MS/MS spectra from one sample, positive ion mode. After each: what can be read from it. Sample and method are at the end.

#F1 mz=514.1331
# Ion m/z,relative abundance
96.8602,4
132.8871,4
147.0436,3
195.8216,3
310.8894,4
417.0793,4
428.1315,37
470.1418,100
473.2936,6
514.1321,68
Mass differences fit CO2 to 470.1418, C3H2O3 to 428.1315. Formula candidates: C23H25NNaO11+ (score 0.38, explains 63%); C29H24NO6S+ (score 0.10, explains 63%). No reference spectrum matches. RT = 323 s

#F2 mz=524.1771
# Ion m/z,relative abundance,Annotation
100.0761,11,
124.0760,4,
127.0392,7,C6H7O3+
142.0862,10,
145.0275,6,
177.0546,100,C10H9O3+
181.1122,4,
337.1173,7,
425.1072,13,C19H21O11+ (loss of C5H9NO)
483.3886,4,
Best ion formula, uncertain: C24H30NO12+. RT = 323 s

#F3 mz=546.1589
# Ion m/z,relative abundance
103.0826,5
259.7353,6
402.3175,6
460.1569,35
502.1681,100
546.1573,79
Mass differences fit CO2 to 502.1681, C3H2O3 to 460.1569. Formula candidates: C24H29NNaO12+ (score 0.13, explains 69%). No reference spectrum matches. RT = 324 s

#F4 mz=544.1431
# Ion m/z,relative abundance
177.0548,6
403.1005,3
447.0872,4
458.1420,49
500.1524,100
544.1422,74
Mass differences fit CO2 to 500.1524, C3H2O3 to 458.1420. Formula candidates: C30H26NO7S+ (score 0.51, explains 88%). Top candidate: [M+H]+ of C30H25NO7S. Under C30H26NO7S+: fragment formulas: 500.1524 C29H26NO5S+, 458.1420 C27H24NO4S+, 177.0548 C10H9O3+. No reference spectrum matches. RT = 326 s

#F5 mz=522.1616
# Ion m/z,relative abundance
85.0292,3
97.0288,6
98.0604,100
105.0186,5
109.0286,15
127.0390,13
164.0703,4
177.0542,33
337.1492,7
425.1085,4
Formula candidates: C24H28NO12+ (score 0.87, explains 87%). Under C24H28NO12+: peaks explained: 177.0542 C10H9O3+, 164.0703 C9H10NO2+, 127.0390 C6H7O3+, 109.0286 C6H5O2+, 105.0186 C3H5O4+, 97.0288 C5H5O2+. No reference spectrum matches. RT = 334 s

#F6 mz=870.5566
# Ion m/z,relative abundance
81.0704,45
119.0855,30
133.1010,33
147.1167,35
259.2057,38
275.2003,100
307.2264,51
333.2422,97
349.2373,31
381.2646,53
Small ions: 147.1167 C11H15+, 133.1010 C10H13+, 119.0855 C9H11+, 81.0704 C6H9+. No confident formula. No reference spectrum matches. RT = 440 s

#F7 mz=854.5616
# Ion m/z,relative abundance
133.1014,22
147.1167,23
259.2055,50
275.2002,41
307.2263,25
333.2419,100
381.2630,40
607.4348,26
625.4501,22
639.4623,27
Small ions: 147.1167 C11H15+, 133.1014 C10H13+. No confident formula. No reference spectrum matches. RT = 454 s

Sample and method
Organism or sample type: Siderasis fuscata
Instrument: Orbitrap Fusion
Sample metadata: material: leaf; setting: botanical garden, adult live plants
Data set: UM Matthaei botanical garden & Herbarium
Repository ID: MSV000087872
